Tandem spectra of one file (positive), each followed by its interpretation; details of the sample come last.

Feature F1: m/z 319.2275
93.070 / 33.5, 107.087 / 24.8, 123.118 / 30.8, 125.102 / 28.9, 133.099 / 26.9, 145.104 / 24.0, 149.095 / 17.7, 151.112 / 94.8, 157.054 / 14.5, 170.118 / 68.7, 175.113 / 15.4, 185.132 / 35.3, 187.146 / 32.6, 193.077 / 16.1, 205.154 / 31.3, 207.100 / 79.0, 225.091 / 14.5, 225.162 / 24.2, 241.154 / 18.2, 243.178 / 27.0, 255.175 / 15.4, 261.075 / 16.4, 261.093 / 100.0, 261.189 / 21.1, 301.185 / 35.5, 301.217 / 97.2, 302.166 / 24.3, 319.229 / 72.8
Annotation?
Likely formula C20H30O3 ([M+H]+, ion C20H31O3+). It comes off at 20.1 min.

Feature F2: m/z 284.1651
165.902 / 5.1, 218.142 / 5.8, 239.107 / 100.0 (C16H15O2+ (C2H7N lost)), 266.213 / 25.6, 284.169 / 49.6 (C18H22NO2+ precursor)
Identity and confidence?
Tentative composition C18H22NO2+. It comes off at 20.1 min.

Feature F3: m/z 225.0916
165.070 / 12.5 (C13H9+ (C2H4O2 lost)), 197.097 / 65.7 (C14H13O+ (CO lost)), 225.092 / 100.0 (C15H13O2+ precursor)
Identity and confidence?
Composition C15H13O2+; not identified further. It comes off at 20.0 min.
Ranked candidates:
- 30% Fenoprofen, CC(C(=O)O)c1cccc(Oc2ccccc2)c1 as [M+H-H2O]+
- 4% 4-(2,3-dihydro-1-benzofuran-6-yl)benzaldehyde, O=Cc1ccc(-c2ccc3c(c2)OCC3)cc1 as [M+H]+
- 66% none of these

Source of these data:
Instrument: TripleTOF 5600
Study design: Aspergillus sydowii was grown at optimal (1 M) and saturated (5.13 M) NaCl to study the metabolome under hypersaline stress. Culture supernatants were compared with their matching salt media controls without the fungus.
Treatment: 5.13 M NaCl
Method: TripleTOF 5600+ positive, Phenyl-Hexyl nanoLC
Material: culture medium
Run type: medium control
Project: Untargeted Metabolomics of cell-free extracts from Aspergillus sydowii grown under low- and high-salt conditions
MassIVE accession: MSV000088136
